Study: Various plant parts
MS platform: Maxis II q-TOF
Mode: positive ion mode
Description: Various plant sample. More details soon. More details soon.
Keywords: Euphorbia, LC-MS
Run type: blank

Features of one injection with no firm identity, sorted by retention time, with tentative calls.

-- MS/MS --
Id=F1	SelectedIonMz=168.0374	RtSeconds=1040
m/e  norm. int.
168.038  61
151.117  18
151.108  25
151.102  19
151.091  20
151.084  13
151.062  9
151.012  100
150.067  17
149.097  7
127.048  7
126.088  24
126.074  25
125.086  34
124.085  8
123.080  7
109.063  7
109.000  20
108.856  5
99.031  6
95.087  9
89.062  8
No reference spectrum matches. No confident formula.

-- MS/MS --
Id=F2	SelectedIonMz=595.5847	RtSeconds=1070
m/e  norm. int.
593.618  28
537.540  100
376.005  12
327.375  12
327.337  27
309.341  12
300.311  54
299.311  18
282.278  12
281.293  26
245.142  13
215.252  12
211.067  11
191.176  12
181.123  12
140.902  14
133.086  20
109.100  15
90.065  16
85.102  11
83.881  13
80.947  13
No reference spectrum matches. No confident formula. Fragments with one fitting formula: 85.102 C6H13+.

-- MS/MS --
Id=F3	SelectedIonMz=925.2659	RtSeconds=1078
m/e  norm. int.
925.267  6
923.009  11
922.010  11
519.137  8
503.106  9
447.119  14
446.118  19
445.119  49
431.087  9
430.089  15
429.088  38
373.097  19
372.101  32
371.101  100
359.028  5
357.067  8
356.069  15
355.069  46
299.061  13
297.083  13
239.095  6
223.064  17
Likely siloxane background ion. Confidence 0.95.

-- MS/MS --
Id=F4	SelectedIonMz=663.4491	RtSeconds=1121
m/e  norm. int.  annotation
663.455  100  C42H64O4P+ precursor
646.588  5
645.592  5
644.594  24
643.585  12
609.383  4
608.392  22
607.388  58  C38H56O4P+ (C4H8 lost)
552.328  11
551.378  3
551.328  24  C34H48O4P+ (C8H16 lost)
495.267  6  C30H40O4P+ (C12H24 lost)
392.309  4
391.300  3
233.173  6
175.135  4
171.014  8
156.018  2
136.061  3
118.096  3
99.045  3
89.062  2
Likely formula C42H63O4P ([M+H]+, ion C42H64O4P+). Confidence 0.79.
Possible structures for C42H63O4P [M+H]+ (probability): Tris(2,4-di-tert-butylphenyl)phosphate, CC(C)(C)c1ccc(OP(=O)(Oc2ccc(C(C)(C)C)cc2C(C)(C)C)Oc2ccc(C(C)(C)C)cc2C(C)(C)C)c(C(C)(C)C)c1, p=0.34; something else, p=0.66

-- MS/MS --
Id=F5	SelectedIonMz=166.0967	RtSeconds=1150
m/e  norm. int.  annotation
166.098  100  C8H12N3O+ precursor
150.066  3
149.095  6
149.073  6
149.030  2
148.088  10  C8H10N3+ (H2O lost)
126.073  2
125.088  11
125.067  3
124.086  82  C6H10N3+ (C2H2O lost)
Likely formula C8H11N3O ([M+H]+, ion C8H12N3O+). Confidence 0.83.
Possible structures for C8H11N3O [M+H]+ (probability): CC(=O)Nc1ccc(C)c(N)n1 (in silico), p=0.08; CC(=O)Nc1cc(C)cc(N)n1 (in silico), p=0.04; CC(=O)Nc1nc(N)ccc1C (in silico), p=0.03; something else, p=0.85

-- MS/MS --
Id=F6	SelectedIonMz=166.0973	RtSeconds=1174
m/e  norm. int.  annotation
166.099  100
150.065  2
149.086  7
149.076  9
148.087  5  C8H10N3+ (H2O lost)
125.075  13
124.087  71  C6H10N3+ (C2H2O lost)
108.091  2
107.061  2
102.111  1
83.060  6  C4H7N2+ (C4H5NO lost)
Likely formula C8H11N3O ([M+H]+, ion C8H12N3O+). This scan alone may not settle the call. Confidence 0.84.
Possible structures for C8H11N3O [M+H]+ (probability): N-(2,5-dimethylpyrimidin-4-yl)acetamide, CC(=O)Nc1nc(C)ncc1C (in silico), p=0.08; CC(=O)Nc1cnc(C)nc1C (in silico), p=0.04; CC(=O)Nc1nc(C)cnc1C (in silico), p=0.03; something else, p=0.85

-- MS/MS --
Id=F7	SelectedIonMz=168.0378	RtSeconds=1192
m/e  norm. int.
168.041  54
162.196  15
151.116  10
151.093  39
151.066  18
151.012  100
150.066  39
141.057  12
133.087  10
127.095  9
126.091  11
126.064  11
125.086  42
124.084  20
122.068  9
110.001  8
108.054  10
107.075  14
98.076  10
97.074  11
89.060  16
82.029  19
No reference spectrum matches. No confident formula.
